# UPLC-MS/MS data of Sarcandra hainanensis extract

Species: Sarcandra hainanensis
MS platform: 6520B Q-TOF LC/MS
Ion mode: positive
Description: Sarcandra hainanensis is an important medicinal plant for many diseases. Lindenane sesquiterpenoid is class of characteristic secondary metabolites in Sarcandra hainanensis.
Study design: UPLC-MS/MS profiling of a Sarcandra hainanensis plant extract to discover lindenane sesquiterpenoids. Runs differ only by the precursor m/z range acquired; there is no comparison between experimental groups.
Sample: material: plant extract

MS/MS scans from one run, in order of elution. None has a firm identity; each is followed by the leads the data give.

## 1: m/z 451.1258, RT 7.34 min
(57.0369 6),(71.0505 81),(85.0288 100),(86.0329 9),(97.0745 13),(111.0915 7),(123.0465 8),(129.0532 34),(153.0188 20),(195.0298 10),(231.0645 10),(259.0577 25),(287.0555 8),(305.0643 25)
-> Fragments with one fitting formula: 111.0915 C6H11N2+, 85.0288 C4H5O2+.

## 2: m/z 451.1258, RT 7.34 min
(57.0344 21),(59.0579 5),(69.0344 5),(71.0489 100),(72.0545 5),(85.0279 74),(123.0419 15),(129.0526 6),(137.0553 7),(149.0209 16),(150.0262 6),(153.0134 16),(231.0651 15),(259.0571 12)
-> Fragments with one fitting formula: 85.0279 C4H5O2+, 57.0344 C3H5O+. Formula candidates: C19H23N4O7S+ (score 0.17, explains 94%).

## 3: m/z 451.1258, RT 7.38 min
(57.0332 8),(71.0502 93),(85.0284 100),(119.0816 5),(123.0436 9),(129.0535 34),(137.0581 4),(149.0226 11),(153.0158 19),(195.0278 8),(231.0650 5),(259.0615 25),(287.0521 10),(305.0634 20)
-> Fragments with one fitting formula: 85.0284 C4H5O2+, 57.0332 C3H5O+.

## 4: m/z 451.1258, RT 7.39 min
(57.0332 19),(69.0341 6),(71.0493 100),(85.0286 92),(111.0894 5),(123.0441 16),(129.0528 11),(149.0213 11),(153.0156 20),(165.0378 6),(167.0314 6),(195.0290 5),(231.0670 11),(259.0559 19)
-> Fragments with one fitting formula: 123.0441 C7H7O2+, 85.0286 C4H5O2+, 69.0341 C4H5O+, 57.0332 C3H5O+.

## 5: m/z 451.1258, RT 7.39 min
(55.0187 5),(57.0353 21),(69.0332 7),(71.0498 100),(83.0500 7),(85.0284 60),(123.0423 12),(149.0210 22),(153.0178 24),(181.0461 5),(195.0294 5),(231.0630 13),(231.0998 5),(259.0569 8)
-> Fragments with one fitting formula: 85.0284 C4H5O2+, 71.0498 C4H7O+, 55.0187 C3H3O+.

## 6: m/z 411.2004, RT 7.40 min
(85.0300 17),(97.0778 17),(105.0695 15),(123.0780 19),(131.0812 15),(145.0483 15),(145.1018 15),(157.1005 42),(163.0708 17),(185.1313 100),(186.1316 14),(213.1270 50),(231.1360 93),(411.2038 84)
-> Neutral losses: C6H12O6 to 231.1360. Fragments with one fitting formula: 157.1005 C12H13+, 105.0695 C8H9+.

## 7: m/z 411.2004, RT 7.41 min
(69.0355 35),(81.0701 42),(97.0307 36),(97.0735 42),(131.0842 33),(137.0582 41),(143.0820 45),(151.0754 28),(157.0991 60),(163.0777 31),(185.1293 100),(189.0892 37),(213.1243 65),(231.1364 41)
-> Neutral losses: C6H12O6 to 231.1364. Fragments with one fitting formula: 81.0701 C6H9+.

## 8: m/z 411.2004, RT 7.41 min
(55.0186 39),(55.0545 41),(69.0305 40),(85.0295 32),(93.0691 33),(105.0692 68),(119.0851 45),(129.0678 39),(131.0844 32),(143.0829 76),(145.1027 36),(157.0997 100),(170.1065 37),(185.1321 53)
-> Likely formula C21H30O8 ([M+H]+, ion C21H31O8+).

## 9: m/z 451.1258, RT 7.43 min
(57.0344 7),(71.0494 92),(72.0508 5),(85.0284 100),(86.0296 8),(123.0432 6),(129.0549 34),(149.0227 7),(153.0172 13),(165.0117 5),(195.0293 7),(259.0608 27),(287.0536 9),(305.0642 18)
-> Fragments with one fitting formula: 85.0284 C4H5O2+, 71.0494 C4H7O+, 57.0344 C3H5O+. Formula candidates: C19H23N4O7S+ (score 0.17, explains 87%).

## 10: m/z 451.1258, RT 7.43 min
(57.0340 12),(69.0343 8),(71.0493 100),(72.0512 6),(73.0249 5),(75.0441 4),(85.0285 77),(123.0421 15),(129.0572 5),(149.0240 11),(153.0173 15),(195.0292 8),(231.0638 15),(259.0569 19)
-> Fragments with one fitting formula: 85.0285 C4H5O2+, 69.0343 C4H5O+, 57.0340 C3H5O+. Formula candidates: C19H23N4O7S+ (score 0.18, explains 88%).

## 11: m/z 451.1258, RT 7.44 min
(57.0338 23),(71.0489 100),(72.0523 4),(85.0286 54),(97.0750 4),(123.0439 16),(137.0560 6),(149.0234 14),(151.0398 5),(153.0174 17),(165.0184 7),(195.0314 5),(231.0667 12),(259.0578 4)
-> Fragments with one fitting formula: 85.0286 C4H5O2+, 57.0338 C3H5O+. Formula candidates: C19H23N4O7S+ (score 0.18, explains 94%).

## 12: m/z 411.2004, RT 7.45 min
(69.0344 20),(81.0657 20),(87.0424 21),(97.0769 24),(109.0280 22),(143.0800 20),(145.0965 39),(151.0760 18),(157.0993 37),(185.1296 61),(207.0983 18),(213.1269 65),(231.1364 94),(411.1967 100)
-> Ion formula C21H31O8+; adduct and structure open. This scan alone may not settle the call.

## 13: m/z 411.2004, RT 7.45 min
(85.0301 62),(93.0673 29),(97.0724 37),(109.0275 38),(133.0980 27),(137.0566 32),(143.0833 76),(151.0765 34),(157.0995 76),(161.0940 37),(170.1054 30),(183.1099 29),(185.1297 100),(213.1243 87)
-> Tentative composition C21H31O8+. This scan alone may not settle the call. Much of the strong signal is not assigned to this ion.

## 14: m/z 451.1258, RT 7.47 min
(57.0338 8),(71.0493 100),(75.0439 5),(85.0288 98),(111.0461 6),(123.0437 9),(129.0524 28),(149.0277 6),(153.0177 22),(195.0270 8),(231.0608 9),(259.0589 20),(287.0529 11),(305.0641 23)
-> Fragments with one fitting formula: 85.0288 C4H5O2+, 57.0338 C3H5O+. Formula candidates: C19H23N4O7S+ (score 0.20, explains 88%).

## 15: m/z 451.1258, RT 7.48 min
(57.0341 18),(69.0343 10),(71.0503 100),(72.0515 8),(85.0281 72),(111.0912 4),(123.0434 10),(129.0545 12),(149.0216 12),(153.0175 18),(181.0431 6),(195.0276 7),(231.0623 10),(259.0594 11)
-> Fragments with one fitting formula: 85.0281 C4H5O2+, 69.0343 C4H5O+, 57.0341 C3H5O+.

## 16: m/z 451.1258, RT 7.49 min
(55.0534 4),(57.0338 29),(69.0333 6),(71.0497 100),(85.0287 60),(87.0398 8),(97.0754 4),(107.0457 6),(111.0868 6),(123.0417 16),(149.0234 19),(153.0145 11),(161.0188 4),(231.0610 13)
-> Fragments with one fitting formula: 85.0287 C4H5O2+, 71.0497 C4H7O+, 57.0338 C3H5O+. Formula candidates: C19H23N4O7S+ (score 0.12, explains 92%).

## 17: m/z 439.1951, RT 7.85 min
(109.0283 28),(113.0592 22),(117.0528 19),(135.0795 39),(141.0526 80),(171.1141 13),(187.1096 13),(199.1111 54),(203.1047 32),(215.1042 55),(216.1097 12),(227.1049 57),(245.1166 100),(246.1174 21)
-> Tentatively COC(=O)CC(C)(O)CC(=O)OCC1(C)CC(=O)C=C(C)C1(O)C=CC(C)=CC(=O)O or a related isomer (C22H30O9, [M+H]+).
Peak formulas, by exact mass: 109.0283: C6H5O2+; 113.0592: C6H9O2+; 117.0528: C5H9O3+; 135.0795: C9H11O+; 187.1096: C13H15O+; 199.1111: C14H15O+; 203.1047: C13H15O2+; 215.1042: C14H15O2+; 227.1049: C15H15O2+; 245.1166: C15H17O3+
Ranked candidates for C22H30O9 [M+H]+: 0.20 COC(=O)CC(C)(O)CC(=O)OCC1(C)CC(=O)C=C(C)C1(O)C=CC(C)=CC(=O)O; 0.80 other

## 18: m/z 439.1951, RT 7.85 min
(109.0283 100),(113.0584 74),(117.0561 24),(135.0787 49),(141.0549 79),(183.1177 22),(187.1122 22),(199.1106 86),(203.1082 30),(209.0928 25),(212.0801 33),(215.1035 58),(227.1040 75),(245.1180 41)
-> Tentatively COC(=O)CC(C)(O)CC(=O)OCC1(C)CC(=O)C=C(C)C1(O)C=CC(C)=CC(=O)O or a related isomer (C22H30O9, [M+H]+).
Peak formulas, by exact mass: 109.0283: C6H5O2+; 113.0584: C6H9O2+; 135.0787: C9H11O+; 141.0549: C7H9O3+; 187.1122: C13H15O+; 199.1106: C14H15O+; 227.1040: C15H15O2+
Ranked candidates for C22H30O9 [M+H]+: 0.20 COC(=O)CC(C)(O)CC(=O)OCC1(C)CC(=O)C=C(C)C1(O)C=CC(C)=CC(=O)O; 0.80 other

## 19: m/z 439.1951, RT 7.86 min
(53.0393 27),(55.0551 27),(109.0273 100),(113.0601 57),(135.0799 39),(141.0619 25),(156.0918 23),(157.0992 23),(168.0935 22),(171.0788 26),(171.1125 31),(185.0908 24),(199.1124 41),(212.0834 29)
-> Tentatively COC(=O)CC(C)(O)CC(=O)OCC1(C)CC(=O)C=C(C)C1(O)C=CC(C)=CC(=O)O or a related isomer (C22H30O9, [M+H]+).
Peak formulas, by exact mass: 53.0393: C4H5+; 55.0551: C4H7+; 109.0273: C6H5O2+; 113.0601: C6H9O2+; 135.0799: C9H11O+; 156.0918: C12H12+•; 157.0992: C12H13+; 168.0935: C13H12+•; 171.0788: C12H11O+; 199.1124: C14H15O+; 212.0834: C14H12O2+•
Ranked candidates for C22H30O9 [M+H]+: 0.16 COC(=O)CC(C)(O)CC(=O)OCC1(C)CC(=O)C=C(C)C1(O)C=CC(C)=CC(=O)O; 0.84 other

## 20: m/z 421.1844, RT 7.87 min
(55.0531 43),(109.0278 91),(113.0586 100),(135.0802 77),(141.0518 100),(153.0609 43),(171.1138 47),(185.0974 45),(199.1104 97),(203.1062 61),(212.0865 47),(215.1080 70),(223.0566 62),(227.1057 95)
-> Likely formula C22H28O8 ([M+H]+, ion C22H29O8+).

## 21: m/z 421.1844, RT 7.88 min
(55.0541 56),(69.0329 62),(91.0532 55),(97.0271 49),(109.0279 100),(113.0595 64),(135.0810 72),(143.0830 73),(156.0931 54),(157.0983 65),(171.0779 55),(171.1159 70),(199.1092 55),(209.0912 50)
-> Likely formula C22H28O8 ([M+H]+, ion C22H29O8+).
Peak formulas, by exact mass: 55.0541: C4H7+; 69.0329: C4H5O+; 91.0532: C7H7+; 97.0271: C5H5O2+; 109.0279: C6H5O2+; 113.0595: C6H9O2+; 135.0810: C9H11O+; 156.0931: C12H12+•; 171.1159: C13H15+; 199.1092: C14H15O+

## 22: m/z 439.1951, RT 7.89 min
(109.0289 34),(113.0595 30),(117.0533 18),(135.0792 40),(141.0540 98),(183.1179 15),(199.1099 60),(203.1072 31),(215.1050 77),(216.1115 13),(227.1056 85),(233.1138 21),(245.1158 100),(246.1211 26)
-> Tentatively COC(=O)CC(C)(O)CC(=O)OCC1(C)CC(=O)C=C(C)C1(O)C=CC(C)=CC(=O)O or a related isomer (C22H30O9, [M+H]+).
Peak formulas, by exact mass: 109.0289: C6H5O2+; 113.0595: C6H9O2+; 117.0533: C5H9O3+; 135.0792: C9H11O+; 141.0540: C7H9O3+; 199.1099: C14H15O+; 203.1072: C13H15O2+; 215.1050: C14H15O2+; 227.1056: C15H15O2+; 245.1158: C15H17O3+
Ranked candidates for C22H30O9 [M+H]+: 0.20 COC(=O)CC(C)(O)CC(=O)OCC1(C)CC(=O)C=C(C)C1(O)C=CC(C)=CC(=O)O; 0.80 other

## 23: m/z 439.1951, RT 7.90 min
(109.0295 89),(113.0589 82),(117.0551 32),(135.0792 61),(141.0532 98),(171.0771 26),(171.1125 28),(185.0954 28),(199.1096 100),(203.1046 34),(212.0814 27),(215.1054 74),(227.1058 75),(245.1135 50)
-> Tentatively COC(=O)CC(C)(O)CC(=O)OCC1(C)CC(=O)C=C(C)C1(O)C=CC(C)=CC(=O)O or a related isomer (C22H30O9, [M+H]+).
Peak formulas, by exact mass: 113.0589: C6H9O2+; 117.0551: C5H9O3+; 135.0792: C9H11O+; 141.0532: C7H9O3+; 185.0954: C13H13O+; 199.1096: C14H15O+; 203.1046: C13H15O2+; 212.0814: C14H12O2+•; 215.1054: C14H15O2+; 227.1058: C15H15O2+
Ranked candidates for C22H30O9 [M+H]+: 0.20 COC(=O)CC(C)(O)CC(=O)OCC1(C)CC(=O)C=C(C)C1(O)C=CC(C)=CC(=O)O; 0.80 other

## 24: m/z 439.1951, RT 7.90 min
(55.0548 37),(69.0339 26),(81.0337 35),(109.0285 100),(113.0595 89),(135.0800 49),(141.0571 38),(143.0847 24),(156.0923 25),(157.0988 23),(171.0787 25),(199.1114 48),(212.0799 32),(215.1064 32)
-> Tentatively COC(=O)CC(C)(O)CC(=O)OCC1(C)CC(=O)C=C(C)C1(O)C=CC(C)=CC(=O)O or a related isomer (C22H30O9, [M+H]+). Class: Prenol lipids.
Peak formulas, by exact mass: 55.0548: C4H7+; 69.0339: C4H5O+; 81.0337: C5H5O+; 109.0285: C6H5O2+; 113.0595: C6H9O2+; 135.0800: C9H11O+; 143.0847: C11H11+; 156.0923: C12H12+•; 171.0787: C12H11O+; 199.1114: C14H15O+; 215.1064: C14H15O2+
Ranked candidates for C22H30O9 [M+H]+: 0.16 COC(=O)CC(C)(O)CC(=O)OCC1(C)CC(=O)C=C(C)C1(O)C=CC(C)=CC(=O)O; 0.84 other

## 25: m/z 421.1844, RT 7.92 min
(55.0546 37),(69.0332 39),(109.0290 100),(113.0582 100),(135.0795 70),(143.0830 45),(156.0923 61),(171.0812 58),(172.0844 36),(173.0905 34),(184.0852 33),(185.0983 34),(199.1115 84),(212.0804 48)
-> Likely formula C22H28O8 ([M+H]+, ion C22H29O8+). This scan alone may not settle the call.
Peak formulas, by exact mass: 55.0546: C4H7+; 69.0332: C4H5O+; 109.0290: C6H5O2+; 113.0582: C6H9O2+; 135.0795: C9H11O+; 156.0923: C12H12+•; 199.1115: C14H15O+

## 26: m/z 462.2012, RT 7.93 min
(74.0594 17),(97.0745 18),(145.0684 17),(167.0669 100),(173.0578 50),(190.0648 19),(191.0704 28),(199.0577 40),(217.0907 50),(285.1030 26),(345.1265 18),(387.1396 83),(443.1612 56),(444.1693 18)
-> Fragments with one fitting formula: 74.0594 C3H8NO+.

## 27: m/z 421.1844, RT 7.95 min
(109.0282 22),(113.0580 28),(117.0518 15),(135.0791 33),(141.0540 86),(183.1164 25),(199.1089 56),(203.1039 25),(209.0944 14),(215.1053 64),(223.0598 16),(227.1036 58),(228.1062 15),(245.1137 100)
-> Likely formula C22H28O8 ([M+H]+, ion C22H29O8+).
Peak formulas, by exact mass: 109.0282: C6H5O2+; 113.0580: C6H9O2+; 135.0791: C9H11O+; 141.0540: C7H9O3+; 183.1164: C14H15+; 209.0944: C15H13O+; 215.1053: C14H15O2+; 223.0598: C11H11O5+

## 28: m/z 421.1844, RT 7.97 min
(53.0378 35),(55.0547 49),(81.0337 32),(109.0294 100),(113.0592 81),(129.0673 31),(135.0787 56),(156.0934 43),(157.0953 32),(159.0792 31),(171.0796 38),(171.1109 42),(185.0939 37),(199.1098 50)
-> Likely formula C22H28O8 ([M+H]+, ion C22H29O8+).
Peak formulas, by exact mass: 53.0378: C4H5+; 55.0547: C4H7+; 81.0337: C5H5O+; 113.0592: C6H9O2+; 135.0787: C9H11O+; 156.0934: C12H12+•; 159.0792: C11H11O+; 171.0796: C12H11O+; 185.0939: C13H13O+; 199.1098: C14H15O+
Ranked candidates: 0.08 COC(=O)C=C(C)CC(=O)OCC1(C)CC(=O)C=C(C)C1(O)C=CC(C)=CC(=O)O as [M+H]+ (in silico); 0.04 COC(=O)CC(C)(O)CC(=O)OCC1(C)CC(=O)C=C(C)C1(O)C=CC(C)=CC(=O)O as [M+H-H2O]+; 0.88 other

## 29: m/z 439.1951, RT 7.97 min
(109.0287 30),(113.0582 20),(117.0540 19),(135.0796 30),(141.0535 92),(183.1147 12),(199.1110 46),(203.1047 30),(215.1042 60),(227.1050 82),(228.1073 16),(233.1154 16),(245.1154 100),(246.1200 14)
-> Tentatively COC(=O)CC(C)(O)CC(=O)OCC1(C)CC(=O)C=C(C)C1(O)C=CC(C)=CC(=O)O or a related isomer (C22H30O9, [M+H]+).
Peak formulas, by exact mass: 109.0287: C6H5O2+; 113.0582: C6H9O2+; 117.0540: C5H9O3+; 135.0796: C9H11O+; 141.0535: C7H9O3+; 183.1147: C14H15+; 199.1110: C14H15O+; 203.1047: C13H15O2+; 215.1042: C14H15O2+; 227.1050: C15H15O2+; 233.1154: C14H17O3+; 245.1154: C15H17O3+
Ranked candidates for C22H30O9 [M+H]+: 0.20 COC(=O)CC(C)(O)CC(=O)OCC1(C)CC(=O)C=C(C)C1(O)C=CC(C)=CC(=O)O; 0.80 other
